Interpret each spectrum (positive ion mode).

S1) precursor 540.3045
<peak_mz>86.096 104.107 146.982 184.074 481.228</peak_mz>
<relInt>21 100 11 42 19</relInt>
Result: Likely formula C26H48NO7P ([M+Na]+, ion C26H48NNaO7P+). Class: Glycerophospholipids. RT = 5.7 min.
Annotated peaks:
m/z 146.982 C2H5NaO4P+
m/z 104.107 C5H14NO+
m/z 86.096 C5H12N+

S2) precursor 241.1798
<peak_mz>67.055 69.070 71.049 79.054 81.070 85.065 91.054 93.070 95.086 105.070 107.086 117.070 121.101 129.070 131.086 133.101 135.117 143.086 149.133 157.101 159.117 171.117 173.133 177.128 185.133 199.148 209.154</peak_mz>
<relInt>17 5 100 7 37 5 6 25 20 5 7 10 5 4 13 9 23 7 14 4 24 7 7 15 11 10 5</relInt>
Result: Likely formula C14H24O3 ([M+H]+, ion C14H25O3+). RT = 5.8 min.
Candidates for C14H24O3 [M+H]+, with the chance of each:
methyl 12-methoxydodeca-9,11-dienoate, COC=CC=CCCCCCCCC(=O)OC 21%
something else 79%
Annotated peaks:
m/z 209.154 C13H21O2+ (CH4O lost)
m/z 177.128 C12H17O+ (C2H8O2 lost)
m/z 173.133 C13H17+ (CH8O3 lost)
m/z 171.117 C13H15+ (CH10O3 lost)
m/z 159.117 C12H15+ (C2H10O3 lost)
m/z 157.101 C12H13+ (C2H12O3 lost)
m/z 149.133 C11H17+ (C3H8O3 lost)
m/z 143.086 C11H11+ (C3H14O3 lost)
m/z 135.117 C10H15+
m/z 131.086 C10H11+
m/z 129.070 C10H9+
m/z 121.101 C9H13+
m/z 117.070 C9H9+
m/z 107.086 C8H11+
m/z 105.070 C8H9+
m/z 95.086 C7H11+
m/z 93.070 C7H9+
m/z 91.054 C7H7+
m/z 85.065 C5H9O+
m/z 81.070 C6H9+
m/z 79.054 C6H7+
m/z 71.049 C4H7O+
m/z 69.070 C5H9+
m/z 67.055 C5H7+

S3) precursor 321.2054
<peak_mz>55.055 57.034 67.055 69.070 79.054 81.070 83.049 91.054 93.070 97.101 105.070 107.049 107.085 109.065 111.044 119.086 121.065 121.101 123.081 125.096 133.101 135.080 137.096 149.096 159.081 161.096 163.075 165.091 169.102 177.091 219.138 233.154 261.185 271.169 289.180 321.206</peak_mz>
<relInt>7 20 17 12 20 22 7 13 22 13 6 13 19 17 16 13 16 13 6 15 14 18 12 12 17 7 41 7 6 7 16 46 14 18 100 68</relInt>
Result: Likely formula C19H28O4 ([M+H]+, ion C19H29O4+). RT = 5.8 min.
Candidates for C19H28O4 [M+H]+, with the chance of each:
CCC1=C(C=CC(=O)CCCCCCCC(=O)OC)CCC1=O 34%
something else 66%
Annotated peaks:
m/z 321.206 precursor
m/z 289.180 C18H25O3+ (CH4O lost)
m/z 271.169 C18H23O2+ (CH6O2 lost)
m/z 261.185 C17H25O2+ (C2H4O2 lost)
m/z 233.154 C15H21O2+ (C4H8O2 lost)
m/z 219.138 C14H19O2+
m/z 177.091 C11H13O2+
m/z 169.102 C13H13+
m/z 165.091 C10H13O2+
m/z 163.075 C10H11O2+
m/z 161.096 C11H13O+
m/z 159.081 C11H11O+
m/z 149.096 C10H13O+
m/z 137.096 C9H13O+
m/z 135.080 C9H11O+
m/z 133.101 C10H13+
m/z 125.096 C8H13O+
m/z 123.081 C8H11O+
m/z 121.101 C9H13+
m/z 121.065 C8H9O+
m/z 119.086 C9H11+
m/z 111.044 C6H7O2+
m/z 109.065 C7H9O+
m/z 107.085 C8H11+
m/z 107.049 C7H7O+
m/z 105.070 C8H9+
m/z 97.101 C7H13+
m/z 93.070 C7H9+
m/z 91.054 C7H7+
m/z 83.049 C5H7O+
m/z 81.070 C6H9+
m/z 79.054 C6H7+
m/z 69.070 C5H9+
m/z 67.055 C5H7+
m/z 57.034 C3H5O+
m/z 55.055 C4H7+

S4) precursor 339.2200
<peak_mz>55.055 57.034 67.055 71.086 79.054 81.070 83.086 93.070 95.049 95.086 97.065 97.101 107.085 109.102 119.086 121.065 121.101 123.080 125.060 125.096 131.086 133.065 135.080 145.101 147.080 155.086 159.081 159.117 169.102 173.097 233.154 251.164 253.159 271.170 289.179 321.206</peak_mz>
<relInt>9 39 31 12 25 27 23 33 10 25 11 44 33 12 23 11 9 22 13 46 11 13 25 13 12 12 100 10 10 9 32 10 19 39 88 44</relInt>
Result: Small ions: 159.117 C12H15+, 145.101 C11H13+, 135.080 C9H11O+, 131.086 C10H11+, 125.096 C8H13O+, 125.060 C7H9O2+, 123.080 C8H11O+, 121.101 C9H13+, 121.065 C8H9O+, 119.086 C9H11+, 109.102 C8H13+, 107.085 C8H11+, 97.101 C7H13+, 97.065 C6H9O+, 95.086 C7H11+, 95.049 C6H7O+, 93.070 C7H9+, 83.086 C6H11+, 81.070 C6H9+, 79.054 C6H7+, 71.086 C5H11+, 67.055 C5H7+, 57.034 C3H5O+, 55.055 C4H7+. No formula scored well. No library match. RT = 5.7 min

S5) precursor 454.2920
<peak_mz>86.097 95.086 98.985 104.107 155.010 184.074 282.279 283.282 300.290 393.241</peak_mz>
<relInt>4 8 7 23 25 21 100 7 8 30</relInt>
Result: Likely the lipid LPE 16:0 (C21H44NO7P, [M+H]+). RT = 5.7 min.
Annotated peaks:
m/z 393.241 C19H38O6P+ (C2H7NO lost)
m/z 300.290 C18H38NO2+
m/z 282.279 C18H36NO+
m/z 184.074 C5H15NO4P+
m/z 155.010 C3H8O5P+
m/z 104.107 C5H14NO+
m/z 98.985 H4O4P+
m/z 95.086 C7H11+
m/z 86.097 C5H12N+

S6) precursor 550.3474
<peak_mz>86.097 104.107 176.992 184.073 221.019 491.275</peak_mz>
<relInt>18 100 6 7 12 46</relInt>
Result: Losses from the precursor: C3H9N to 491.275. Formula candidates: C25H54NNaO8P+ (84% of fragment height). The first would be C25H54NO8P as [M+Na]+. If C25H54NNaO8P+: assigned ions: 491.275 C22H45NaO8P+, 221.019 C5H11NaO6P+, 176.992 C3H7NaO5P+, 104.107 C5H14NO+, 86.097 C5H12N+. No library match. RT = 5.8 min

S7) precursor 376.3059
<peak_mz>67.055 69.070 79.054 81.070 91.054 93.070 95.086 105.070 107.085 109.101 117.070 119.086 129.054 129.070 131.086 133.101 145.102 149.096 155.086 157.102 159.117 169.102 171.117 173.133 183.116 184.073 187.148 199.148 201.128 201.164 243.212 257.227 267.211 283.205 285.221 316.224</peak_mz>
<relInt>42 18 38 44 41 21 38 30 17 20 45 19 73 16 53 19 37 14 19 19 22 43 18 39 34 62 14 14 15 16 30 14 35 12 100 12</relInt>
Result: Small ions: 173.133 C13H17+, 171.117 C13H15+, 169.102 C13H13+, 159.117 C12H15+, 157.102 C12H13+, 155.086 C12H11+, 149.096 C10H13O+, 145.102 C11H13+, 133.101 C10H13+, 131.086 C10H11+, 129.070 C10H9+, 119.086 C9H11+, 117.070 C9H9+, 109.101 C8H13+, 107.085 C8H11+, 105.070 C8H9+, 95.086 C7H11+, 93.070 C7H9+, 91.054 C7H7+, 81.070 C6H9+, 79.054 C6H7+, 69.070 C5H9+, 67.055 C5H7+. Possible markers: 91.054 (benzyl or tropylium). No formula scored well. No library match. RT = 5.8 min

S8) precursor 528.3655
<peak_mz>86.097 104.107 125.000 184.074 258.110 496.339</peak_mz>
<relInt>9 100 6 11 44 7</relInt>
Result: Formula candidates: C25H55NO8P+ (92% of fragment height); C30H51NNaO5+ (92% of fragment height). The first would be C25H54NO8P as [M+H]+. If C25H55NO8P+: assigned ions: 496.339 C24H51NO7P+, 258.110 C8H21NO6P+, 184.074 C5H15NO4P+, 125.000 C2H6O4P+, 104.107 C5H14NO+, 86.097 C5H12N+. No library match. RT = 5.8 min

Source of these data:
Sample origin: Mus musculus
Instrument: Q Exactive
Preparation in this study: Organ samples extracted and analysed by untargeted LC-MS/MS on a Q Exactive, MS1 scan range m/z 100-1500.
Run details: sex: female; material: heart
Project: ABX 3D Mouse Plates 22-28
